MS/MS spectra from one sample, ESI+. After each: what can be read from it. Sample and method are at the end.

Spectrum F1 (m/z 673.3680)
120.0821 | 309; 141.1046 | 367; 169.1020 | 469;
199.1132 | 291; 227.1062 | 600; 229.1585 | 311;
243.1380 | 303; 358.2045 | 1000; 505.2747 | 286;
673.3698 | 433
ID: Not annotated. Retention 3.9 min.

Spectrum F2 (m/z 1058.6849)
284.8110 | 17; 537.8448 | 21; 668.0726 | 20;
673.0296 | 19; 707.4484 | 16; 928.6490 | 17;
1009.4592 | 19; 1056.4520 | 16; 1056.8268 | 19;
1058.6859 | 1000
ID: The ion is C53H93N7NaO13+. Another ion of the same compound would help confirm this. Retention 8.7 min.

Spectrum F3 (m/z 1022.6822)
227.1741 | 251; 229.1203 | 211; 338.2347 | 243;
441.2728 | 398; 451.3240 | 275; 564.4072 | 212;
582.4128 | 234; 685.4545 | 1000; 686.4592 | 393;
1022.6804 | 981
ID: [M+H]+ of C52H91N7O13; probably Surfactin B, CC(C)CCCCCCCCC1CC(=O)NC(CCC(=O)O)C(=O)NC(CC(C)C)C(=O)NC(CC(C)C)C(=O)NC(C(C)C)C(=O)NC(CC(=O)O)C(=O)NC(CC(C)C)C(=O)NC(CC(C)C)C(=O)O1 or a near isomer. Class: Peptidomimetics. Confidence 0.87. Retention 8.5 min.
Ranked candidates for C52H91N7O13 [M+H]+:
- Surfactin B, CC(C)CCCCCCCCC1CC(=O)NC(CCC(=O)O)C(=O)NC(CC(C)C)C(=O)NC(CC(C)C)C(=O)NC(C(C)C)C(=O)NC(CC(=O)O)C(=O)NC(CC(C)C)C(=O)NC(CC(C)C)C(=O)O1: 20%
- CCC(C)C1NC(=O)C(CC(C)C)NC(=O)C(CC(=O)O)NC(=O)C(C(C)C)NC(=O)C(CC(C)C)NC(=O)C(CC(C)C)NC(=O)C(CCC(=O)O)NC(=O)CC(CCCCCCCCC(C)C)OC1=O: 15%
- Surfactin, CCCCCCCCCCCC1CC(=O)NC(CCC(=O)O)C(=O)NC(CC(C)C)C(=O)NC(CC(C)C)C(=O)NC(C(C)C)C(=O)NC(CC(=O)O)C(=O)NC(CC(C)C)C(=O)NC(CC(C)C)C(=O)O1: 9%
- CCC(C)CCCCCCCC1CC(=O)NC(CCC(=O)O)C(=O)NC(CC(C)C)C(=O)NC(CC(C)C)C(=O)NC(C(C)C)C(=O)NC(CC(=O)O)C(=O)NC(CC(C)C)C(=O)NC(CC(C)C)C(=O)O1: 4%
- CC(C)CCCCCCCCCC1CC(=O)NC(CC(=O)O)C(=O)NC(CC(C)C)C(=O)NC(CC(C)C)C(=O)NC(C(C)C)C(=O)NC(C(C)C)C(=O)NC(CCC(=O)O)C(=O)NC(CC(C)C)C(=O)O1: 4%
- other: 48%

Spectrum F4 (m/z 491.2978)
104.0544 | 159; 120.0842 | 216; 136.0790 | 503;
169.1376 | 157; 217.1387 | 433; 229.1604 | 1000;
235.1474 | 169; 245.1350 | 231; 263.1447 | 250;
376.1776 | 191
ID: No annotation. Retention 3.7 min.

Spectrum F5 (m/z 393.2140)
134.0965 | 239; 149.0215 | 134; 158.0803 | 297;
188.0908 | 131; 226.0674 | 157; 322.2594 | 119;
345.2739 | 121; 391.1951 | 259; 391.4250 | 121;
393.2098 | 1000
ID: No confident match or formula. Retention 10.4 min.

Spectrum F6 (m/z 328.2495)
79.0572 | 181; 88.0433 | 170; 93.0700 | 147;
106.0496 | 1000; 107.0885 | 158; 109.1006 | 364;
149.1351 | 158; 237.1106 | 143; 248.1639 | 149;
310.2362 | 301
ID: Main product ions: 310.2362 C18H32NO3+, 248.1639 C15H22NO2+, 109.1006 C8H13+, 106.0496 C3H8NO3+, 93.0700 C7H9+. Likely formula C18H33NO4 ([M+H]+, ion C18H34NO4+). Some main peaks are unassigned, so the spectrum may be mixed. Retention 5.2 min.

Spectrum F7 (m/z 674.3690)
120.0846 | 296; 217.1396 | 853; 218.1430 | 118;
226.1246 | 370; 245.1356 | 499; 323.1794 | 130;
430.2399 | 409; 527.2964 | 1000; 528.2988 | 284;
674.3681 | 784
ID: Candidate ion formulas, none certain: C32H56N3O10S+, score 0.16. Retention 3.4 min.

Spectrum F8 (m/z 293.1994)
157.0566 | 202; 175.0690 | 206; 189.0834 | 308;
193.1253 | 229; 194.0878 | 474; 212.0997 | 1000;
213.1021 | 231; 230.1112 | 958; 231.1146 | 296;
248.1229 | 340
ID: No annotation. Retention 3.9 min.

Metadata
Source given for the study: environmental samples
Mass spectrometer: maXis
Preparation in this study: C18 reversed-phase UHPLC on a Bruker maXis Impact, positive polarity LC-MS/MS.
Material: bacterial isolate
Setting: cave
Data set: Cave Bacteria Metabolic Profiling
MassIVE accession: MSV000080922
